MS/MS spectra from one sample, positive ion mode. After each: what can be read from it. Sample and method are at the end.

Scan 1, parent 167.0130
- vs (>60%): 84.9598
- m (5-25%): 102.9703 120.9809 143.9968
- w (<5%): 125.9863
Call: Reads as inorganic or metal-containing ion. Eluted at 0.5 min.

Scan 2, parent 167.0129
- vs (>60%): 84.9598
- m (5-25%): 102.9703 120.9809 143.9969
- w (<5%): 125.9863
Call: Reads as inorganic or metal-containing ion. Eluted at 0.6 min.

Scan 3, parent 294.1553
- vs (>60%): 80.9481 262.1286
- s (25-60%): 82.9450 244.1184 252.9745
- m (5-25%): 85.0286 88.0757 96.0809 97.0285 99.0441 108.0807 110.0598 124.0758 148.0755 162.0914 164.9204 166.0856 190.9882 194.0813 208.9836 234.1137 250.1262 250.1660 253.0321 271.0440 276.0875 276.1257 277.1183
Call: Precursor loses CH4O to 262.1286, CO2 to 250.1660. Low-mass fragments fit 99.0441 C5H7O2+, 96.0809 C6H10N+, 88.0757 C4H10NO+, 85.0286 C4H5O2+. No formula scored well. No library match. Eluted at 0.7 min.

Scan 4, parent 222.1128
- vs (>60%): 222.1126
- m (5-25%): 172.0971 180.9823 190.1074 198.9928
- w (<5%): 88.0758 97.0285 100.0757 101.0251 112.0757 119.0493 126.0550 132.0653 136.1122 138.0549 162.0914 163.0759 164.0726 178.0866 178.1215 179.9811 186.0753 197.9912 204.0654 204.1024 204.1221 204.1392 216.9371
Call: Best ion formula, uncertain: C12H16NO3+. This scan alone may not settle the call. Eluted at 0.7 min.

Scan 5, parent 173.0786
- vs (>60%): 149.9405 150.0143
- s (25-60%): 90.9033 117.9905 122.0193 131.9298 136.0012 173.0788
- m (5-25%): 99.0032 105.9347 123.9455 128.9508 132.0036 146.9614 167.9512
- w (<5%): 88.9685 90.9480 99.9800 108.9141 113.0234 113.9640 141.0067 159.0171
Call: Best ion formula, uncertain: C6H14NaO4+. The call may need more than this one scan. Some main peaks are unassigned, so the spectrum may be mixed. Eluted at 0.8 min.

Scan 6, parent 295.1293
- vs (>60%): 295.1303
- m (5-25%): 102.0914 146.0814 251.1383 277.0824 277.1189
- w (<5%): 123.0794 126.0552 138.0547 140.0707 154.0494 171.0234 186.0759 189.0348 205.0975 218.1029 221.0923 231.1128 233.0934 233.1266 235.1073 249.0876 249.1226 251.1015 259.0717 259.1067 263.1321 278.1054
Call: Ion formula C14H19N2O5+; adduct and structure open. Eluted at 1.0 min.
Fragment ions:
102.0914 C5H12NO+ (C9H7NO4 lost)
126.0552 C6H8NO2+ (C8H11NO3 lost)
138.0547 C7H8NO2+ (C7H11NO3 lost)
140.0707 C7H10NO2+ (C7H9NO3 lost)
146.0814 C6H12NO3+ (C8H7NO2 lost)
154.0494 C7H8NO3+ (C7H11NO2 lost)
186.0759 C8H12NO4+ (C6H7NO lost)
205.0975 C11H13N2O2+ (C3H6O3 lost)
218.1029 C9H16NO5+ (C5H3N lost)
221.0923 C11H13N2O3+ (C3H6O2 lost)
231.1128 C13H15N2O2+ (CH2O2 + H2O lost)
235.1073 C12H15N2O3+ (C2H4O2 lost)
249.0876 C12H13N2O4+ (C2H6O lost)
249.1226 C13H17N2O3+ (CH2O2 lost)
251.1383 C13H19N2O3+ (CO2 lost)
277.1189 C14H17N2O4+ (H2O lost)
295.1303 C14H19N2O5+ precursor

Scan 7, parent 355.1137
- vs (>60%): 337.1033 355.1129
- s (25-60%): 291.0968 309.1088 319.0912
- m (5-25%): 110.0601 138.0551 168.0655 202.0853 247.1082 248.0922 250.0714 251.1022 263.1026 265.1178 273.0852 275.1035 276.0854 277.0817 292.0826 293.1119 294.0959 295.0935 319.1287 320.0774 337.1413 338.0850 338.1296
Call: Likely formula C15H18N2O8 ([M+H]+, ion C15H19N2O8+). Eluted at 1.1 min.
Fragment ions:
110.0601 C6H8NO+
138.0551 C7H8NO2+
168.0655 C8H10NO3+ (C7H9NO5 lost)
247.1082 C13H15N2O3+ (C2H4O5 lost)
248.0922 C13H14NO4+ (C2H5NO4 lost)
250.0714 C12H12NO5+ (C3H7NO3 lost)
251.1022 C12H15N2O4+ (C3H4O4 lost)
263.1026 C13H15N2O4+ (C2H4O4 lost)
265.1178 C13H17N2O4+ (C2H2O4 lost)
273.0852 C11H15NO7+•
275.1035 C14H15N2O4+ (CH4O4 lost)
277.0817 C13H13N2O5+ (C2H6O3 lost)
291.0968 C14H15N2O5+ (CH2O2 + H2O lost)
292.0826 C14H14NO6+ (CH5NO2 lost)
295.0935 C13H15N2O6+ (C2H4O2 lost)
309.1088 C14H17N2O6+ (CH2O2 lost)
320.0774 C15H14NO7+ (H2O + NH3 lost)
337.1033 C15H17N2O7+ (H2O lost)
355.1129 C15H19N2O8+ precursor

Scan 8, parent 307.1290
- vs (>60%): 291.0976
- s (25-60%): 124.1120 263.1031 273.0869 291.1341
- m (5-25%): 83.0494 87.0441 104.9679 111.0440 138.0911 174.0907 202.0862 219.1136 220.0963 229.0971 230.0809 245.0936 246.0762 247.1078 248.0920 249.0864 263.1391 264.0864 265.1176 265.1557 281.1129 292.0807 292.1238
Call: Ion formula C15H19N2O5+; adduct and structure open. This scan alone may not settle the call. Eluted at 1.1 min.
Fragment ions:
83.0494 C5H7O+
87.0441 C4H7O2+
111.0440 C6H7O2+ (C9H12N2O3 lost)
124.1120 C8H14N+ (C7H5NO5 lost)
138.0911 C8H12NO+ (C7H7NO4 lost)
174.0907 C11H12NO+ (C4H7NO4 lost)
202.0862 C12H12NO2+ (C3H7NO3 lost)
219.1136 C12H15N2O2+ (C3H4O3 lost)
220.0963 C12H14NO3+ (C3H5NO2 lost)
229.0971 C13H13N2O2+ (C2H6O3 lost)
230.0809 C13H12NO3+ (C2H7NO2 lost)
246.0762 C13H12NO4+ (C2H7NO lost)
247.1078 C13H15N2O3+ (C2H4O2 lost)
248.0920 C13H14NO4+ (C2H5NO lost)
249.0864 C12H13N2O4+ (C3H6O lost)
263.1031 C13H15N2O4+ (C2H4O lost)
263.1391 C14H19N2O3+ (CO2 lost)
264.0864 C13H14NO5+ (C2H5N lost)
265.1176 C13H17N2O4+ (C2H2O lost)
273.0869 C14H13N2O4+ (CH6O lost)
281.1129 C13H17N2O5+ (C2H2 lost)
291.0976 C14H15N2O5+ (CH4 lost)

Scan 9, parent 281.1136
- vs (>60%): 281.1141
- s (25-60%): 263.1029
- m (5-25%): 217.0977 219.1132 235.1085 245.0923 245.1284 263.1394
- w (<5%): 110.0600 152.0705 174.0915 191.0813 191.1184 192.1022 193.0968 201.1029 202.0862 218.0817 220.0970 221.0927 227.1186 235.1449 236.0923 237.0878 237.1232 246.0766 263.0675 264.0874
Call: Ion formula C13H17N2O5+; adduct and structure open. This scan alone may not settle the call. Eluted at 1.2 min.
Fragment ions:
110.0600 C6H8NO+ (C7H9NO4 lost)
152.0705 C8H10NO2+ (C5H7NO3 lost)
174.0915 C11H12NO+ (C2H5NO4 lost)
191.0813 C10H11N2O2+ (C3H6O3 lost)
191.1184 C11H15N2O+ (C2H2O4 lost)
192.1022 C11H14NO2+ (C2H3NO3 lost)
193.0968 C10H13N2O2+ (C3H4O3 lost)
201.1029 C12H13N2O+ (CH4O4 lost)
202.0862 C12H12NO2+ (CH5NO3 lost)
217.0977 C12H13N2O2+ (CH2O2 + H2O lost)
218.0817 C12H12NO3+ (CH5NO2 lost)
219.1132 C12H15N2O2+ (CH2O3 lost)
220.0970 C12H14NO3+ (CH3NO2 lost)
221.0927 C11H13N2O3+ (C2H4O2 lost)
235.1085 C12H15N2O3+ (CH2O2 lost)
236.0923 C12H14NO4+ (CH3NO lost)
237.0878 C11H13N2O4+ (C2H4O lost)
237.1232 C12H17N2O3+ (CO2 lost)
245.0923 C13H13N2O3+ (2 H2O lost)
246.0766 C13H12NO4+ (H2O + NH3 lost)
263.1029 C13H15N2O4+ (H2O lost)
264.0874 C13H14NO5+ (NH3 lost)
281.1141 C13H17N2O5+ precursor

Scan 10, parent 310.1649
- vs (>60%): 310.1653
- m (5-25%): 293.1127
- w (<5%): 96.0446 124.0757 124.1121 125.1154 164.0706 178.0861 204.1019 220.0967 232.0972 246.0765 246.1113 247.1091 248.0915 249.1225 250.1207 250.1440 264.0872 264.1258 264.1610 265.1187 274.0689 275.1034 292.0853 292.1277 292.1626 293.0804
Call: Best ion formula, uncertain: C16H24NO5+. Eluted at 1.2 min.

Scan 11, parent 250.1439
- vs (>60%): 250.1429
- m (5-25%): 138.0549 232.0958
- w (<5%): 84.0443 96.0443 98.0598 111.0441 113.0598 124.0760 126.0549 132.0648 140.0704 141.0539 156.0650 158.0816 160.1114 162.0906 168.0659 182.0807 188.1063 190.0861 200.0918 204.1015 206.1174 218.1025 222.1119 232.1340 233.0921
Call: Ion formula C14H20NO3+; adduct and structure open. Eluted at 1.2 min.
Fragment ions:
84.0443 C4H6NO+ (C10H14O2 lost)
96.0443 C5H6NO+ (C9H14O2 lost)
98.0598 C5H8NO+ (C9H12O2 lost)
111.0441 C6H7O2+ (C8H13NO lost)
113.0598 C6H9O2+ (C8H11NO lost)
124.0760 C7H10NO+ (C7H10O2 lost)
126.0549 C6H8NO2+ (C8H12O lost)
132.0648 C5H10NO3+ (C9H10 lost)
138.0549 C7H8NO2+ (C7H12O lost)
140.0704 C7H10NO2+ (C7H10O lost)
141.0539 C7H9O3+ (C7H11N lost)
156.0650 C7H10NO3+ (C7H10 lost)
158.0816 C7H12NO3+ (C7H8 lost)
160.1114 C11H14N+ (C3H6O3 lost)
162.0906 C10H12NO+ (C4H8O2 lost)
168.0659 C8H10NO3+ (C6H10 lost)
182.0807 C9H12NO3+ (C5H8 lost)
188.1063 C12H14NO+ (C2H6O2 lost)
190.0861 C11H12NO2+ (C3H8O lost)
204.1015 C12H14NO2+ (C2H6O lost)
206.1174 C12H16NO2+ (C2H4O lost)
222.1119 C12H16NO3+ (C2H4 lost)
232.1340 C14H18NO2+ (H2O lost)
250.1429 C14H20NO3+ precursor

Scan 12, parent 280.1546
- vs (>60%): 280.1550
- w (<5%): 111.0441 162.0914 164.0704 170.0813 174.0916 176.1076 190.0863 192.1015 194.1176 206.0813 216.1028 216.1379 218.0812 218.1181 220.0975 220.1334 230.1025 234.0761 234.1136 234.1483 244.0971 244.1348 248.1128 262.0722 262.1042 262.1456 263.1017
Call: Ion formula C15H22NO4+; adduct and structure open. Eluted at 1.3 min.
Fragment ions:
111.0441 C6H7O2+ (C9H15NO2 lost)
162.0914 C10H12NO+ (C5H10O3 lost)
164.0704 C9H10NO2+ (C6H12O2 lost)
170.0813 C8H12NO3+ (C7H10O lost)
174.0916 C11H12NO+ (C4H10O3 lost)
176.1076 C11H14NO+ (C4H8O3 lost)
190.0863 C11H12NO2+ (C4H10O2 lost)
192.1015 C11H14NO2+ (C4H8O2 lost)
194.1176 C11H16NO2+ (C4H6O2 lost)
206.0813 C11H12NO3+ (C4H10O lost)
216.1028 C13H14NO2+ (C2H8O2 lost)
216.1379 C14H18NO+ (CH2O2 + H2O lost)
218.0812 C12H12NO3+ (C3H10O lost)
218.1181 C13H16NO2+ (C2H6O2 lost)
220.0975 C12H14NO3+ (C3H8O lost)
220.1334 C13H18NO2+ (C2H4O2 lost)
234.1136 C13H16NO3+ (C2H6O lost)
234.1483 C14H20NO2+ (CH2O2 lost)
280.1550 C15H22NO4+ precursor

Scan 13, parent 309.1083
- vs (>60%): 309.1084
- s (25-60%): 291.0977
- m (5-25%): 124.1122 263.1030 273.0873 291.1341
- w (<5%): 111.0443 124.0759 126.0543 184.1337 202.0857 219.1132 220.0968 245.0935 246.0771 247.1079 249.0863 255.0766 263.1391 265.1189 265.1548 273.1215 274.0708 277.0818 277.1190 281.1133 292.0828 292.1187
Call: Likely formula C14H16N2O6 ([M+H]+, ion C14H17N2O6+). Eluted at 1.3 min.
Fragment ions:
111.0443 C6H7O2+ (C8H10N2O4 lost)
124.0759 C7H10NO+ (C7H7NO5 lost)
124.1122 C8H14N+ (C6H3NO6 lost)
126.0543 C6H8NO2+ (C8H9NO4 lost)
202.0857 C12H12NO2+ (C2H5NO4 lost)
219.1132 C12H15N2O2+ (C2H2O4 lost)
220.0968 C12H14NO3+ (C2H3NO3 lost)
246.0771 C13H12NO4+ (CH5NO2 lost)
247.1079 C13H15N2O3+ (CH2O3 lost)
249.0863 C12H13N2O4+ (C2H4O2 lost)
255.0766 C14H11N2O3+ (3 H2O lost)
263.1030 C13H15N2O4+ (CH2O2 lost)
265.1189 C13H17N2O4+ (CO2 lost)
273.0873 C14H13N2O4+ (2 H2O lost)
274.0708 C14H12NO5+ (H2O + NH3 lost)
277.0818 C13H13N2O5+ (CH4O lost)
281.1133 C13H17N2O5+ (CO lost)
291.0977 C14H15N2O5+ (H2O lost)
309.1084 C14H17N2O6+ precursor

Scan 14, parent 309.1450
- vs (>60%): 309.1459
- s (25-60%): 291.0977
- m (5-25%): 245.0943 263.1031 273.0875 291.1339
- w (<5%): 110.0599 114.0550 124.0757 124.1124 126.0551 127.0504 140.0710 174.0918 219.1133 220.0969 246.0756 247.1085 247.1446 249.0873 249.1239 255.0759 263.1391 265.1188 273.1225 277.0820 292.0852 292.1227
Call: Best ion formula, uncertain: C15H21N2O5+. This scan alone may not settle the call. Eluted at 1.4 min.

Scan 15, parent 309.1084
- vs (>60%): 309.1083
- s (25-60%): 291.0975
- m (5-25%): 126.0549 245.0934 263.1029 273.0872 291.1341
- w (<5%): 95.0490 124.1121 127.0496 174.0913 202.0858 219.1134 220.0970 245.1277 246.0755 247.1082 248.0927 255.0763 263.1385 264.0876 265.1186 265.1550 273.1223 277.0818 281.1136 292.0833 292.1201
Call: Likely formula C14H16N2O6 ([M+H]+, ion C14H17N2O6+). Eluted at 1.4 min.
Fragment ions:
95.0490 C6H7O+
124.1121 C8H14N+ (C6H3NO6 lost)
126.0549 C6H8NO2+ (C8H9NO4 lost)
127.0496 C5H7N2O2+ (C9H10O4 lost)
174.0913 C11H12NO+ (C3H5NO5 lost)
202.0858 C12H12NO2+ (C2H5NO4 lost)
219.1134 C12H15N2O2+ (C2H2O4 lost)
220.0970 C12H14NO3+ (C2H3NO3 lost)
246.0755 C13H12NO4+ (CH5NO2 lost)
247.1082 C13H15N2O3+ (CH2O3 lost)
248.0927 C13H14NO4+ (CH3NO2 lost)
255.0763 C14H11N2O3+ (3 H2O lost)
263.1029 C13H15N2O4+ (CH2O2 lost)
264.0876 C13H14NO5+ (CH3NO lost)
265.1186 C13H17N2O4+ (CO2 lost)
273.0872 C14H13N2O4+ (2 H2O lost)
277.0818 C13H13N2O5+ (CH4O lost)
281.1136 C13H17N2O5+ (CO lost)
291.0975 C14H15N2O5+ (H2O lost)
309.1083 C14H17N2O6+ precursor

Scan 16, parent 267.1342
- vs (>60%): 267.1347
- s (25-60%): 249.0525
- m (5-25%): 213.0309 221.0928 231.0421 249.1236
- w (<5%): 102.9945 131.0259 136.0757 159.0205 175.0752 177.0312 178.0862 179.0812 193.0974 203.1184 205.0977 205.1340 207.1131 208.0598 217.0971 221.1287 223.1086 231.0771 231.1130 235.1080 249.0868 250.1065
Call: Ion formula C13H19N2O4+; adduct and structure open. This ion alone may not settle the call. Eluted at 1.4 min.

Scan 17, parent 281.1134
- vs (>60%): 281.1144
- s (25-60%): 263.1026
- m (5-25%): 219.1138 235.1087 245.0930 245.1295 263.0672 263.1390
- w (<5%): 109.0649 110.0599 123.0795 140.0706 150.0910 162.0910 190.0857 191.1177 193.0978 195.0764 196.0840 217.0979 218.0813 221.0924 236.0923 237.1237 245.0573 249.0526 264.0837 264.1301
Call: Likely formula C13H16N2O5 ([M+H]+, ion C13H17N2O5+). This scan alone may not settle the call. Eluted at 1.4 min.
Fragment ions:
109.0649 C7H9O+ (C6H8N2O4 lost)
110.0599 C6H8NO+ (C7H9NO4 lost)
140.0706 C7H10NO2+ (C6H7NO3 lost)
150.0910 C9H12NO+ (C4H5NO4 lost)
162.0910 C10H12NO+ (C3H5NO4 lost)
190.0857 C11H12NO2+ (C2H5NO3 lost)
191.1177 C11H15N2O+ (C2H2O4 lost)
193.0978 C10H13N2O2+ (C3H4O3 lost)
195.0764 C9H11N2O3+ (C4H6O2 lost)
196.0840 C9H12N2O3+•
217.0979 C12H13N2O2+ (CH2O2 + H2O lost)
218.0813 C12H12NO3+ (CH5NO2 lost)
219.1138 C12H15N2O2+ (CH2O3 lost)
221.0924 C11H13N2O3+ (C2H4O2 lost)
235.1087 C12H15N2O3+ (CH2O2 lost)
236.0923 C12H14NO4+ (CH3NO lost)
237.1237 C12H17N2O3+ (CO2 lost)
245.0930 C13H13N2O3+ (2 H2O lost)
263.1026 C13H15N2O4+ (H2O lost)
281.1144 C13H17N2O5+ precursor

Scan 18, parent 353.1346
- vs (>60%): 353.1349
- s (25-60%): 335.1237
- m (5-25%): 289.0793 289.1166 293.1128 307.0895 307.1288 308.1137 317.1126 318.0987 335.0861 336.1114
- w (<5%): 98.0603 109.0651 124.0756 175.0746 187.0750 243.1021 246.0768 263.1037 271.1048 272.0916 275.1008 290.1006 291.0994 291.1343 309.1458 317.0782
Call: Best ion formula, uncertain: C16H21N2O7+. Eluted at 1.5 min.
Fragment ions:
98.0603 C5H8NO+
109.0651 C7H9O+
124.0756 C7H10NO+
175.0746 C11H11O2+ (C5H10N2O5 lost)
187.0750 C12H11O2+ (C4H10N2O5 lost)
243.1021 C15H15O3+ (CH6N2O4 lost)
246.0768 C13H12NO4+ (C3H9NO3 lost)
263.1037 C13H15N2O4+ (C3H6O3 lost)
272.0916 C15H14NO4+ (CH7NO3 lost)
275.1008 C11H17NO7+•
289.1166 C12H19NO7+•
291.1343 C15H19N2O4+ (CH2O3 lost)
293.1128 C14H17N2O5+ (C2H4O2 lost)
307.1288 C15H19N2O5+ (CH2O2 lost)
308.1137 C15H18NO6+ (CH3NO lost)
317.1126 C16H17N2O5+ (2 H2O lost)
335.1237 C16H19N2O6+ (H2O lost)
353.1349 C16H21N2O7+ precursor

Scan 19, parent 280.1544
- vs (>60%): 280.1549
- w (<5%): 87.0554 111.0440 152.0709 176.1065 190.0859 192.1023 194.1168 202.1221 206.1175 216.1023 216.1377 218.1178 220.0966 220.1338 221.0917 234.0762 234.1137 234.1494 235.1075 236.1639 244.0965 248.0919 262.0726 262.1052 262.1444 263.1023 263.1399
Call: Ion formula C15H22NO4+; adduct and structure open. Eluted at 1.5 min.
Fragment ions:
111.0440 C6H7O2+ (C9H15NO2 lost)
152.0709 C8H10NO2+ (C7H12O2 lost)
176.1065 C11H14NO+ (C4H8O3 lost)
190.0859 C11H12NO2+ (C4H10O2 lost)
192.1023 C11H14NO2+ (C4H8O2 lost)
194.1168 C11H16NO2+ (C4H6O2 lost)
202.1221 C13H16NO+ (C2H6O3 lost)
206.1175 C12H16NO2+ (C3H6O2 lost)
216.1023 C13H14NO2+ (C2H8O2 lost)
216.1377 C14H18NO+ (CH2O2 + H2O lost)
218.1178 C13H16NO2+ (C2H6O2 lost)
220.0966 C12H14NO3+ (C3H8O lost)
220.1338 C13H18NO2+ (C2H4O2 lost)
234.1494 C14H20NO2+ (CH2O2 lost)
236.1639 C14H22NO2+ (CO2 lost)
262.1444 C15H20NO3+ (H2O lost)
280.1549 C15H22NO4+ precursor

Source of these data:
Source given for the study: environmental samples
Instrument: Q Exactive
Study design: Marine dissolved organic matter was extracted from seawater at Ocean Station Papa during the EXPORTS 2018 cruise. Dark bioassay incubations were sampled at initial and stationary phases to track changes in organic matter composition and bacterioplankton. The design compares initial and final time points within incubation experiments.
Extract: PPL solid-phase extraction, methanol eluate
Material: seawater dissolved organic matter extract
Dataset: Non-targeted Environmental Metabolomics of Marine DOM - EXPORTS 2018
